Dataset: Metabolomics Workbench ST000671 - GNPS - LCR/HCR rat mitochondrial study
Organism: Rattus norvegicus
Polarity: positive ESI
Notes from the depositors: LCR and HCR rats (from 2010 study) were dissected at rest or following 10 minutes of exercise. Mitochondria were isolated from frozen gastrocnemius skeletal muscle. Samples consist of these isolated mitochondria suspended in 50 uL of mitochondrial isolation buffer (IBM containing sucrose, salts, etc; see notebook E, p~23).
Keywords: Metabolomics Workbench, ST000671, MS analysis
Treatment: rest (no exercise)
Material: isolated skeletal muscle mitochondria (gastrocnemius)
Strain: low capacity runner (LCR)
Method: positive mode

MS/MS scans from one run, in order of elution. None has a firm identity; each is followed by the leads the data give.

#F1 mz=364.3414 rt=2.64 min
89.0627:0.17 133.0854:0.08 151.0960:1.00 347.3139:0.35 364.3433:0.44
Likely 2-[2-(2-tetradecoxyethoxy)ethoxy]ethanol, CCCCCCCCCCCCCCOCCOCCOCCO or a close isomer (C20H42O4, [M+NH4]+). Likely class: Organooxygen compounds.
Candidates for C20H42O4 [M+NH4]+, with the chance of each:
- 2-[2-(2-tetradecoxyethoxy)ethoxy]ethanol, CCCCCCCCCCCCCCOCCOCCOCCO, p=0.72
- not listed, p=0.28
Peak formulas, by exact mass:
- 151.0960: C6H15O4+
- 364.3433: C20H46NO4+ (precursor)

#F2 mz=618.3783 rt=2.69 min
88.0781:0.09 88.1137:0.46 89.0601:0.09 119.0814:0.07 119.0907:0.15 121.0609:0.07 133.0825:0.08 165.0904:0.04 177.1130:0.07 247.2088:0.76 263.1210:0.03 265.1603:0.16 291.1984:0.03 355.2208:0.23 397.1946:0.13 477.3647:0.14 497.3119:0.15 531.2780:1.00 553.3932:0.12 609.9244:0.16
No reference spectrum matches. No formula scored well. Small ions: 119.0814 C4H11N2O2+, 89.0601 C4H9O2+.

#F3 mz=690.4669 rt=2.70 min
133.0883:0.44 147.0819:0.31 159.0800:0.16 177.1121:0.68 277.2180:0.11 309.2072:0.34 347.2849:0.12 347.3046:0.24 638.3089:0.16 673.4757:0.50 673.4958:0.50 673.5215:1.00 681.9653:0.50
Ion formula probably C36H69NO9P+. This scan alone may not settle the call.

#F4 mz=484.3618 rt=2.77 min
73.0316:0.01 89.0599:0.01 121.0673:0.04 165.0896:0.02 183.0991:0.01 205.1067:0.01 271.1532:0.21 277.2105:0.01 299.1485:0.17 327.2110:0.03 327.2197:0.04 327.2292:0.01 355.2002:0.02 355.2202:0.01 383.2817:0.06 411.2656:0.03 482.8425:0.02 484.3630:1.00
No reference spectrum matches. Candidate ion formulas, none certain: C27H50NO6+ (score 0.42, explains 50%).

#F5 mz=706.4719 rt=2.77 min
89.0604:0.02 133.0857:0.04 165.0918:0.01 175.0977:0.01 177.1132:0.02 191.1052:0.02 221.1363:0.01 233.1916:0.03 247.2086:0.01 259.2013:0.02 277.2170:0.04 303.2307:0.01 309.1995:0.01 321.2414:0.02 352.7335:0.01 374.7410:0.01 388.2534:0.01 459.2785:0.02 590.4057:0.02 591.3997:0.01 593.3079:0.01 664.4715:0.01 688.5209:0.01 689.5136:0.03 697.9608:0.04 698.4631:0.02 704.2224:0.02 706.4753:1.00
Ion formula probably C36H68NO12+.

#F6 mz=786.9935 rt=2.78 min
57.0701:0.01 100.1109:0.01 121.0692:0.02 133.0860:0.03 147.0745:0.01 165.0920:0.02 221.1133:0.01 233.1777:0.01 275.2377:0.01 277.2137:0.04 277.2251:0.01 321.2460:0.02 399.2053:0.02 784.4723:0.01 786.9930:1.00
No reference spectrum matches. No formula scored well. Small ions: 165.0920 C10H13O2+, 133.0860 C6H13O3+, 57.0701 C4H9+.

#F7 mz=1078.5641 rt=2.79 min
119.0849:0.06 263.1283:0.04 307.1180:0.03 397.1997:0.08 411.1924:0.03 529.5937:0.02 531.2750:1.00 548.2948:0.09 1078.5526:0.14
Ion formula probably C66H80NO12+. Another ion of the same compound would help confirm this. Some main peaks are unassigned, so the spectrum may be mixed.

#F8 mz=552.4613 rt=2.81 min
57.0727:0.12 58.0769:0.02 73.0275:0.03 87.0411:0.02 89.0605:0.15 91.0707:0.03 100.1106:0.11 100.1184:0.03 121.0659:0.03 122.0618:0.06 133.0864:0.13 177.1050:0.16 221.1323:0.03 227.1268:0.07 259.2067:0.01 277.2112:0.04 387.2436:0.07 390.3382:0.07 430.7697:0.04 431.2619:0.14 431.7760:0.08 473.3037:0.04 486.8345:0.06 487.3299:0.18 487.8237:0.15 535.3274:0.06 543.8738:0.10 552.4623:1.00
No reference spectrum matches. No formula scored well. Small ions: 133.0864 C6H13O3+, 89.0605 C4H9O2+.

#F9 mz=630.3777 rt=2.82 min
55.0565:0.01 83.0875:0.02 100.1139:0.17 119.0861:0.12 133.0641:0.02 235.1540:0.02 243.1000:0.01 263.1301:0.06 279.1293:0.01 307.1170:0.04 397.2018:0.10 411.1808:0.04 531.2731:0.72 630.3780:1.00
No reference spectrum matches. Candidate ion formulas, none certain: C39H52NO6+ (score 0.52, explains 74%). Under C39H52NO6+: fragment formulas: 531.2731 C33H39O6+, 411.1808 C24H27O6+, 397.2018 C24H29O5+, 307.1170 C16H19O6+, 119.0861 C9H11+.

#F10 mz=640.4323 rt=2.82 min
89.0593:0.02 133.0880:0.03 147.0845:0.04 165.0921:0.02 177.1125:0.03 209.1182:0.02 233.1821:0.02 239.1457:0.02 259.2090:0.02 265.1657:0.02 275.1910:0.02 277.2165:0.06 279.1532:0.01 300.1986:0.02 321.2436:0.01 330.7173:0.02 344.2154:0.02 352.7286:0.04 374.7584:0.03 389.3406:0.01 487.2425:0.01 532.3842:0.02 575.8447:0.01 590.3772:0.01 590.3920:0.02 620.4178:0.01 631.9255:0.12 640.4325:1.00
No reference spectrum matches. No formula scored well. Small ions: 89.0593 C4H9O2+.

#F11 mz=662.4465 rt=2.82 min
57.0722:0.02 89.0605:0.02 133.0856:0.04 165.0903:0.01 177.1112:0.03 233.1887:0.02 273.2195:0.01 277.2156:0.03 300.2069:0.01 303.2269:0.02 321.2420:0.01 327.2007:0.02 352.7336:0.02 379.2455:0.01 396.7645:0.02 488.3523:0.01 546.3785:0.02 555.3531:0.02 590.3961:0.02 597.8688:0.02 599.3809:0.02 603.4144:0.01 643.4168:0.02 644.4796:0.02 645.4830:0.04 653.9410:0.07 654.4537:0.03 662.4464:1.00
Ion formula probably C34H64NO11+. The call may need more than this one scan.

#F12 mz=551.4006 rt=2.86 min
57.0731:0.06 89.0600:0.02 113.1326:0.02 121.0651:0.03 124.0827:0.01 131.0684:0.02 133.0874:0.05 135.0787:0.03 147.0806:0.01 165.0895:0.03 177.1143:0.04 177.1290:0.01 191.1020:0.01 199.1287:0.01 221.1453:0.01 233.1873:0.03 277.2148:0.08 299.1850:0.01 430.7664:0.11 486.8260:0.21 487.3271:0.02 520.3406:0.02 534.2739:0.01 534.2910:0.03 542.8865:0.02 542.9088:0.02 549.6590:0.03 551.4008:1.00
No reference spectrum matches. No formula scored well. Small ions: 121.0651 C8H9O+, 113.1326 C8H17+, 89.0600 C4H9O2+.

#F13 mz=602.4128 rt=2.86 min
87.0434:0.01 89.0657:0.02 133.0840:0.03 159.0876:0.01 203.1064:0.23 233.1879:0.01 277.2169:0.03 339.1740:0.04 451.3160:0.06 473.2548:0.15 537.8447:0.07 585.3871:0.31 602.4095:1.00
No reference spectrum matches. Candidate ion formulas, none certain: C34H56N3O6+ (score 0.41, explains 75%). Mass differences fit NH3 to 585.3871.

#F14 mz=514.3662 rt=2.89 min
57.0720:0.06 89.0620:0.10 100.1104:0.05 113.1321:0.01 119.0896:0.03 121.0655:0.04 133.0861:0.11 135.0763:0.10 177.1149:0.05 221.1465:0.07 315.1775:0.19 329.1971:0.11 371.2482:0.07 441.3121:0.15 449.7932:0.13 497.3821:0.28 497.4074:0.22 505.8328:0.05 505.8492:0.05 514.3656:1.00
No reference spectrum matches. No formula scored well. Small ions: 133.0861 C6H13O3+, 121.0655 C8H9O+.

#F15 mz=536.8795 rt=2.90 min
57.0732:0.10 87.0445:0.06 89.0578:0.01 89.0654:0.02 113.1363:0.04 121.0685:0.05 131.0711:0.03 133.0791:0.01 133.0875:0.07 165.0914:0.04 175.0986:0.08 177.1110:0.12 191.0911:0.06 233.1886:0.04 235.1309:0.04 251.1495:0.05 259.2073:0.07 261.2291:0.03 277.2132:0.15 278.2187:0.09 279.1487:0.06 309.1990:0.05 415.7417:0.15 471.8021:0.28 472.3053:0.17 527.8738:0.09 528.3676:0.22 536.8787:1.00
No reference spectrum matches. No formula scored well. Small ions: 131.0711 C6H11O3+, 87.0445 C4H7O2+.
